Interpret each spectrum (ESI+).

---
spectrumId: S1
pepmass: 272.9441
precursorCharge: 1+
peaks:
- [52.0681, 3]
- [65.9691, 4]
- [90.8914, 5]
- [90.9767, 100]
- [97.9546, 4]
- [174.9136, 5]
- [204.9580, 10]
Reads as inorganic or metal-containing ion. tR 16 s.

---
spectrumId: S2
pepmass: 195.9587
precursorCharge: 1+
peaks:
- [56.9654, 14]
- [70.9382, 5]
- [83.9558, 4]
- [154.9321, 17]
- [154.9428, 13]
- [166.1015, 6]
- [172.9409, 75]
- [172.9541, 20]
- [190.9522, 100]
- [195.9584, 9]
Reads as inorganic or metal-containing ion. tR 22 s.

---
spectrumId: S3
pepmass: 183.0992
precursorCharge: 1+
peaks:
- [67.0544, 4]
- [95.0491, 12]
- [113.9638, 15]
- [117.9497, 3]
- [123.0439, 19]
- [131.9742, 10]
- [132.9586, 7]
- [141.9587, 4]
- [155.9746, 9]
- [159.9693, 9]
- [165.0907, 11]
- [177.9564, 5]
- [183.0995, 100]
Tentative composition C8H16NaO3+. May be an in-source fragment. tR 55 s.

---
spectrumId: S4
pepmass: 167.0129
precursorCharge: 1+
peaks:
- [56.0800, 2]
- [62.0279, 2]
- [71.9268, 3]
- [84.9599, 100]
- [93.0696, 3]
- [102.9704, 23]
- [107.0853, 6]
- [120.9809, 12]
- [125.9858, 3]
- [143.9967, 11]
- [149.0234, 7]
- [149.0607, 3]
Reads as inorganic or metal-containing ion. tR 131 s.

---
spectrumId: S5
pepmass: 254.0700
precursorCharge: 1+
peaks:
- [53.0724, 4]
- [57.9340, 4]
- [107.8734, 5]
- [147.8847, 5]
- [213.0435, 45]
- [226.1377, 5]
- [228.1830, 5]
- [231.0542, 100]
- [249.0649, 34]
Reads as metal adduct ion. tR 148 s.

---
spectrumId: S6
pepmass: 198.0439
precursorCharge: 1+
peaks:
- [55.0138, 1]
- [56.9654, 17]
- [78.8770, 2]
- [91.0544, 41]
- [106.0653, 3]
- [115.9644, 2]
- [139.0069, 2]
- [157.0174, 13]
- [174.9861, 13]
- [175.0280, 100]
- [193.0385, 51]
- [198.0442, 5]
Reads as metal adduct ion. tR 175 s.

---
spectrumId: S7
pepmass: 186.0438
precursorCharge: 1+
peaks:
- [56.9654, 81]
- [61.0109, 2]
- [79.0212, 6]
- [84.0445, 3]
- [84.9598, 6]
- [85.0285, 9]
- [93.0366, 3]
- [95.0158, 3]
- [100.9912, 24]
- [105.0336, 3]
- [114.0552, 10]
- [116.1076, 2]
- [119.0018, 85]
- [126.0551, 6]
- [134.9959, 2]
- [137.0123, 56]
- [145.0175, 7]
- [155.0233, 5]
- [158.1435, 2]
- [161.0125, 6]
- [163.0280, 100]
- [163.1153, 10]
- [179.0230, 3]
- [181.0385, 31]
Likely calcium adduct ion: CaC6H12NO3+. tR 183 s.

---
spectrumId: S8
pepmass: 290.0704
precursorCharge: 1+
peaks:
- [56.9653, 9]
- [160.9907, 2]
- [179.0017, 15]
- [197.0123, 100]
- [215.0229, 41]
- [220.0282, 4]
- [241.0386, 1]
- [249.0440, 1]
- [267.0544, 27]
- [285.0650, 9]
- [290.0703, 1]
Likely calcium adduct ion: CaC13H16NO4+. tR 291 s.

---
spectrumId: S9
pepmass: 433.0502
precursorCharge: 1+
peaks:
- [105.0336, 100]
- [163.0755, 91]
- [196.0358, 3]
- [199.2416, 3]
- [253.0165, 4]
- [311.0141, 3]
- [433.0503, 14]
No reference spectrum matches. No formula scored well. tR 324 s.

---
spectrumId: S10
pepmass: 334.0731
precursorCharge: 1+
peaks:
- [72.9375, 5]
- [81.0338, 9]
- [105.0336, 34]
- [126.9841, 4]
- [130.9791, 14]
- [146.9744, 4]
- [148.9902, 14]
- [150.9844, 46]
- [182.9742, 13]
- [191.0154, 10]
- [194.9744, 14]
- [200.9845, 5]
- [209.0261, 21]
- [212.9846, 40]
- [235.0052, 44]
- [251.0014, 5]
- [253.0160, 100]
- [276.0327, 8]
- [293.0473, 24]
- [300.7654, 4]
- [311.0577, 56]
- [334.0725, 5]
Likely iron adduct ion: FeC15H20NO4+. tR 327 s.

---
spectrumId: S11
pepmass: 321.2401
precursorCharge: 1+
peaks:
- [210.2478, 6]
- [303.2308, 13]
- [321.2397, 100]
Tentative composition C18H34NaO3+. This ion alone may not settle the call. tR 329 s.
Peaks: 321.2397 C18H34NaO3+ (precursor) | 303.2308 C18H32NaO2+

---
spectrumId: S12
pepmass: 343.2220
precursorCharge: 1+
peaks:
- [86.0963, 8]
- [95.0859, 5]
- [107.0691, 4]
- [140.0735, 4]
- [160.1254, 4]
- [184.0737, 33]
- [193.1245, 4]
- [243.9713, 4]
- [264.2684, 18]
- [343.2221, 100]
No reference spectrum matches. No formula scored well. Low-mass fragments fit 95.0859 C7H11+, 86.0963 C5H12N+. tR 331 s.

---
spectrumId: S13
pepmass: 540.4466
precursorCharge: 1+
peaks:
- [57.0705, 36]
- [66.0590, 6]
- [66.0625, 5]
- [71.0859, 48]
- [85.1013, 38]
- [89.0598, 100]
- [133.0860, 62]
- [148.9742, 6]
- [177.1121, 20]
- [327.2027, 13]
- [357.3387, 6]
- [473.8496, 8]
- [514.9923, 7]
[M+NH4]+ of C28H58O8; a weak lead is CCCCCCCCCCCCCCOCCOCCOCCOCCOCCOCCOCCO or something close to it. Class: Organooxygen compounds. tR 358 s.
Peaks: 327.2027 C14H31O8+ | 85.1013 C6H13+ | 71.0859 C5H11+ | 57.0705 C4H9+
Possible structures for C28H58O8 [M+NH4]+ (probability): CCCCCCCCCCCCCCOCCOCCOCCOCCOCCOCCOCCO, p=61% | not listed, p=39%

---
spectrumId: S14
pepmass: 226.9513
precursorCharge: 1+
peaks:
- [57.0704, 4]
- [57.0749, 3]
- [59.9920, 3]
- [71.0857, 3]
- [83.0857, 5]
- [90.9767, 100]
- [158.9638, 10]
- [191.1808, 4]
Likely salt cluster ion: C3HO4F3Na3+. tR 404 s.

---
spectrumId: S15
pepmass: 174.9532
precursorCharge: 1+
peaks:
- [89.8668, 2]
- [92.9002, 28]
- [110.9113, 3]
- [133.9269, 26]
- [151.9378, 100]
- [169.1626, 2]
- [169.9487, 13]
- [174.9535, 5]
Reads as inorganic or metal-containing ion. tR 623 s.

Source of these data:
Instrument: Q Exactive
Study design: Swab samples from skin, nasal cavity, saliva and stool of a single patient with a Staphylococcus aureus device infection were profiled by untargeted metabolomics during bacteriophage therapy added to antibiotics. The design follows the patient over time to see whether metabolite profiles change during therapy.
Run type: blank
Dataset: Bacteriophage
Tags: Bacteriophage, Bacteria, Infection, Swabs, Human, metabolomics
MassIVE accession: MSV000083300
